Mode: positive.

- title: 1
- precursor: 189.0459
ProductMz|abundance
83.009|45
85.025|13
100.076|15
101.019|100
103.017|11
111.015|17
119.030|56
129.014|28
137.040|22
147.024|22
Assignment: No formula scored well. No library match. Observed at 16 s.

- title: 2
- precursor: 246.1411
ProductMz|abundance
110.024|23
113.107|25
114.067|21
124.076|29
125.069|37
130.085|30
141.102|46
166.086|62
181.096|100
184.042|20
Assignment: No formula scored well. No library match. Observed at 42 s.

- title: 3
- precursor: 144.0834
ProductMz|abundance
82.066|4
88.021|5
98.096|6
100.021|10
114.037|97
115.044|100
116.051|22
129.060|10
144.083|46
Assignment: Ion formula probably C7H14NS+. Confidence 0.70. Observed at 79 s.
Fragment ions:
  82.066 C5H8N+
  88.021 C3H6NS+
  98.096 C6H12N+
  100.021 C4H6NS+
  114.037 C5H8NS+
  144.083 precursor
Chance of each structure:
  3-ethyl-4,5-dimethyl-2H-1,3-thiazole, CCN1CSC(C)=C1C as [M+H]+: 34%
  2-sec-Butyl-4,5-dihydrothiazole, CCC(C)C1=NCCS1 as [M+H]+: 12%
  3,3-diethyl-2H-1,3-thiazol-3-ium, CC[N+]1(CC)C=CSC1 as [M]+: 3%
  not listed: 51%

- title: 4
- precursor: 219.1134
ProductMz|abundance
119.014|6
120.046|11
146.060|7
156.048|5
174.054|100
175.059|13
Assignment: Ion formula probably C12H15N2O2+. Another ion of the same compound would help confirm this. Confidence 0.58. Observed at 93 s.
Fragment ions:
  146.060 C9H8NO+
  174.054 C10H8NO2+

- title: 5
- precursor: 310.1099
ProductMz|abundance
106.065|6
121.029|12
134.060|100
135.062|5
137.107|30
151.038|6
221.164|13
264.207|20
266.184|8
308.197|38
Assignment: Fragments with one fitting formula: 106.065 C7H8N+. No formula scored well. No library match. Observed at 101 s.

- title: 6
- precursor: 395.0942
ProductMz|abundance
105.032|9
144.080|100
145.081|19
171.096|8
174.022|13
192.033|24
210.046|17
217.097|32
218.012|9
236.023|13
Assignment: Ion formula C16H20NaO10+; adduct and structure open. Another ion of the same compound would help confirm this. Some main peaks are unassigned, so the spectrum may be mixed. Observed at 126 s.

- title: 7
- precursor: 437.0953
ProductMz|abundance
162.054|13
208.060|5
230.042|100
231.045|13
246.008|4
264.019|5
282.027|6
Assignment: Ion formula probably C20H18N2NaO8+. Confidence 0.87. Observed at 133 s.
Fragment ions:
  162.054 C9H8NO2+
  208.060 C10H10NO4+
  230.042 C10H9NNaO4+

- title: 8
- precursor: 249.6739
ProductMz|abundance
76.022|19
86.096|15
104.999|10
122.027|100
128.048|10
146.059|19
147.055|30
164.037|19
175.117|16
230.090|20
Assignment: No formula scored well. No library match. Observed at 143 s.

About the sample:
Organism: Mus musculus
MS platform: maXis
Preparation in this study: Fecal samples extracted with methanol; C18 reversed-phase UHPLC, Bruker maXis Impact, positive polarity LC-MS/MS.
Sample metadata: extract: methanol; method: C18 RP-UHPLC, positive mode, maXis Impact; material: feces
Title: SEED Mouse Fecal
Keywords: mouse, fecal, SEED
